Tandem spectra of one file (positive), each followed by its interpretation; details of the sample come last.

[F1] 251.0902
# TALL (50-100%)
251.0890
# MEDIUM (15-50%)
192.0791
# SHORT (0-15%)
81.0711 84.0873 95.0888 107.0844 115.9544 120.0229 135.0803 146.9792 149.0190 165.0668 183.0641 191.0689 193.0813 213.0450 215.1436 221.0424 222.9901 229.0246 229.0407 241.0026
Mass differences fit C2H4O2 to 191.0689. Low-mass fragments fit 81.0711 C6H9+. Eluted at 265 s.

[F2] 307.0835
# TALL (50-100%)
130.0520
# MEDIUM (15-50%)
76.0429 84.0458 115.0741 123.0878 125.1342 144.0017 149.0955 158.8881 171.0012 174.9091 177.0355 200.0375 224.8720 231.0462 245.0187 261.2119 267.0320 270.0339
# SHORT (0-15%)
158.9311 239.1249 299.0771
Low-mass fragments fit 84.0458 C4H6NO+. Often a marker: 84.0458 (glutamate or glutamine fragment); isomers are possible. Eluted at 205 s.

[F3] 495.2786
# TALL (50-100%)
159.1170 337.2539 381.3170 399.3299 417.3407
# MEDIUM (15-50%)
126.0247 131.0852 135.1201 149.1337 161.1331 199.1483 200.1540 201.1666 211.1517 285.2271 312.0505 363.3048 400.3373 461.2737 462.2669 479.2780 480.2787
Low-mass fragments fit 161.1331 C12H17+, 159.1170 C12H15+, 149.1337 C11H17+. Eluted at 359 s.

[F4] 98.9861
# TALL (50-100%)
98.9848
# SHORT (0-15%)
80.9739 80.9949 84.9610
Reads as inorganic or metal-containing ion. Estimated probability 0.80. Eluted at 136 s.

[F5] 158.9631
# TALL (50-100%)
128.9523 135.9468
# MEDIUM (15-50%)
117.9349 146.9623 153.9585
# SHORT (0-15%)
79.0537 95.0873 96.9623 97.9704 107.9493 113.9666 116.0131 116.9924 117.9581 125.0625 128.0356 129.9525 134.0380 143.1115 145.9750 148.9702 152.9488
Reads as inorganic or metal-containing ion. Estimated probability 0.80. Eluted at 207 s.

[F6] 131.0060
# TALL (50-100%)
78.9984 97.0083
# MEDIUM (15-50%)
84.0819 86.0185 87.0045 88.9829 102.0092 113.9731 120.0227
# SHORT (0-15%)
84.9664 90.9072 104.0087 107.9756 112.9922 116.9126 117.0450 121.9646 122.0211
No confident match or formula. Eluted at 224 s.

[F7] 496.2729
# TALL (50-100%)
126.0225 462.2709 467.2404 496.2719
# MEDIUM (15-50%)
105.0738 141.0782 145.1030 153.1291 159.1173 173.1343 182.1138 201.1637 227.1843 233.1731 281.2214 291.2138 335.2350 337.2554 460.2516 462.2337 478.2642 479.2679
Mass differences fit H2O to 478.2642. Low-mass fragments fit 173.1343 C13H17+, 159.1173 C12H15+, 153.1291 C10H17O+, 145.1030 C11H13+. Eluted at 290 s.

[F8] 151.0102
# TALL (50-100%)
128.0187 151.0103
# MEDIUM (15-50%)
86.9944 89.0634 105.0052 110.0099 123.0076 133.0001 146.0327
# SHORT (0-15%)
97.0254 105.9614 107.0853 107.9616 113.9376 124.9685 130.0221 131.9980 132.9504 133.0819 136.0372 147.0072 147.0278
Mass differences fit H2O to 133.0001, CH2O2 to 105.0052, CH2O2 + H2O to 86.9944. Eluted at 44 s.

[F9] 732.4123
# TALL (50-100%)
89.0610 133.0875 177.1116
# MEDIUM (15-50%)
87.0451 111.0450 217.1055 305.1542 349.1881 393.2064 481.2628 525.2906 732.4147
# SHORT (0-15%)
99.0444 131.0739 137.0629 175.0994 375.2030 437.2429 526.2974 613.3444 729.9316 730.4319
Low-mass fragments fit 133.0875 C6H13O3+, 111.0450 C6H7O2+, 89.0610 C4H9O2+, 87.0451 C4H7O2+. Often a marker: 133.0875 (polyethylene glycol unit), 89.0610 (polyethylene glycol unit); isomers are possible. Eluted at 313 s.

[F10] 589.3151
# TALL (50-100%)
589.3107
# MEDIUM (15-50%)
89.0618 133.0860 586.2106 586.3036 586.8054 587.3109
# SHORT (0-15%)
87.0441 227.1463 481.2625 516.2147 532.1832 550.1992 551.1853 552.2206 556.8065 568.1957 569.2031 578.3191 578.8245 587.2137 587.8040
Low-mass fragments fit 87.0441 C4H7O2+. Eluted at 292 s.

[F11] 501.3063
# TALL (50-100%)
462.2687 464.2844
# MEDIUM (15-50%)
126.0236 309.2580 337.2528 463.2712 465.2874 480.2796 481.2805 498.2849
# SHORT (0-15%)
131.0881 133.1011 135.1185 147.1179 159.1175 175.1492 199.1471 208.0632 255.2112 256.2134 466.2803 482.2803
Tentative composition C26H45O9+. Much of the strong signal is not assigned to this ion. Eluted at 326 s.

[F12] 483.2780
# TALL (50-100%)
385.3116 [C26H41O2+ (loss of H2O4S)]
# MEDIUM (15-50%)
145.1020 [C11H13+] 147.1185 [C11H15+] 253.2016 [C16H29S+] 337.2553 [C24H33O+] 349.2863 367.3095 386.3168 403.3223 [C26H43O3+ (loss of SO3)] 404.3290 462.2707 464.2797 465.2871 483.2784 [C26H43O6S+ (precursor)]
# SHORT (0-15%)
126.0229 159.1181 [C12H15+] 201.1649 [C15H21+] 203.1833 [C12H27S+] 213.1646 [C16H21+] 426.2992 [C24H42O6+•] 463.2633 463.2858
Tentative composition C26H43O6S+. This scan alone may not settle the call. Estimated probability 0.70. Eluted at 370 s.

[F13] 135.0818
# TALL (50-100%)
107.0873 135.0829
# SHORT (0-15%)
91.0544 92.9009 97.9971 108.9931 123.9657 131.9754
Mass differences fit CO to 107.0873. Low-mass fragments fit 91.0544 C7H7+. Eluted at 266 s.

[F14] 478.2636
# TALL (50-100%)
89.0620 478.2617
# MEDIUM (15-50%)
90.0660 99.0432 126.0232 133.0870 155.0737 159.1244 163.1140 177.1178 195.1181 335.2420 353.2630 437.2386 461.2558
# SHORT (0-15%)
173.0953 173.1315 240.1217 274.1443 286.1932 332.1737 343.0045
Tentative composition C26H40NO5S+. This ion alone may not settle the call. Eluted at 295 s.

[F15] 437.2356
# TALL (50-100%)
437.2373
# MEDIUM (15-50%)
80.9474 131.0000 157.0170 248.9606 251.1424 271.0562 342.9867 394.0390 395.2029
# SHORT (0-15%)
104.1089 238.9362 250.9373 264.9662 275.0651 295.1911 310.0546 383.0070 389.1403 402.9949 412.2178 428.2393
Tentative composition C18H38NaO10+. This ion alone may not settle the call. Much of the strong signal is not assigned to this ion. Eluted at 236 s.

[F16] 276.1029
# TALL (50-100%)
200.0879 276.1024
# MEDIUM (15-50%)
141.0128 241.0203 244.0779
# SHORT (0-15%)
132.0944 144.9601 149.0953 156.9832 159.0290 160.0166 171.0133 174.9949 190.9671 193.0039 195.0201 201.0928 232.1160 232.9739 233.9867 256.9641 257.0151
Mass differences fit CH4O to 244.0779. Eluted at 31 s.

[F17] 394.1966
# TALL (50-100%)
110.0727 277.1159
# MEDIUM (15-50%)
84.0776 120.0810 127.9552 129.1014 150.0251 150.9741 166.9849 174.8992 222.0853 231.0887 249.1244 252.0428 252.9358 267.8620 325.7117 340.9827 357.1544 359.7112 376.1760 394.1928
Tentative composition C19H28N3O6+. This scan alone may not settle the call. Eluted at 254 s.

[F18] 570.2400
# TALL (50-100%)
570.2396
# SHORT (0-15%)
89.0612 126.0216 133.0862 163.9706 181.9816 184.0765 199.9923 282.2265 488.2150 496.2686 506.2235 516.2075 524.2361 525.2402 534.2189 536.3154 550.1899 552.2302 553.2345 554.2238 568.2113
Mass differences fit H2O to 552.2302, CH2O2 to 524.2361. Low-mass fragments fit 89.0612 C4H9O2+. Eluted at 317 s.

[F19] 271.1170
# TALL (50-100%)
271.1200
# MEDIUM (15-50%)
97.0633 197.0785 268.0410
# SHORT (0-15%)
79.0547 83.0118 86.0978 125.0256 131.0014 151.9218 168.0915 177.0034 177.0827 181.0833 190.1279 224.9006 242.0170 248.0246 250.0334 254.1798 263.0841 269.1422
Low-mass fragments fit 86.0978 C5H12N+, 79.0547 C6H7+. Often a marker: 86.0978 (leucine or isoleucine immonium); isomers are possible. Eluted at 253 s.

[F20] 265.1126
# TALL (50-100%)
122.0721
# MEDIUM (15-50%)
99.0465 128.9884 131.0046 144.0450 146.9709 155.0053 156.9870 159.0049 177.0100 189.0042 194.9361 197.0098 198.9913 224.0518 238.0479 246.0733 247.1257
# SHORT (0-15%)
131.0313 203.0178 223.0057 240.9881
Tentative composition C12H17N4OS+. Much of the strong signal is not assigned to this ion. Eluted at 200 s.

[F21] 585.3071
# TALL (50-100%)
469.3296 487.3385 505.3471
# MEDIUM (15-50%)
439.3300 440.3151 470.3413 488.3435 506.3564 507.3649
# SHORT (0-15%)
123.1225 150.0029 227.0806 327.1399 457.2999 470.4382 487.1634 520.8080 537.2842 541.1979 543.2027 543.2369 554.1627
Ion formula C28H50NaO9S+; adduct and structure open. Eluted at 360 s.

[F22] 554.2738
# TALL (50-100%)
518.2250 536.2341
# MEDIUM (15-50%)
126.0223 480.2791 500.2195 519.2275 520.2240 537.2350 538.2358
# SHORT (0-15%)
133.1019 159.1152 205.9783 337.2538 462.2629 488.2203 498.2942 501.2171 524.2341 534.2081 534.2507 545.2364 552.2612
Ion formula C26H45NNaO8S+; adduct and structure open. This scan alone may not settle the call. Eluted at 296 s.

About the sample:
Sample origin: Mus musculus
MS platform: maXis 4G
Preparation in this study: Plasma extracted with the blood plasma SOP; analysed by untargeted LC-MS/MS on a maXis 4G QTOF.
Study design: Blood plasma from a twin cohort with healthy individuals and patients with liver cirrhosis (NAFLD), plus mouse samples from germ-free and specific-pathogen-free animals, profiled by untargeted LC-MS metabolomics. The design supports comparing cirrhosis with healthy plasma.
This injection: group: germ-free mouse
Title: Nobel twin study blood plasma
Tags: blood, serum, twins, NAFLD, Cirrhosis
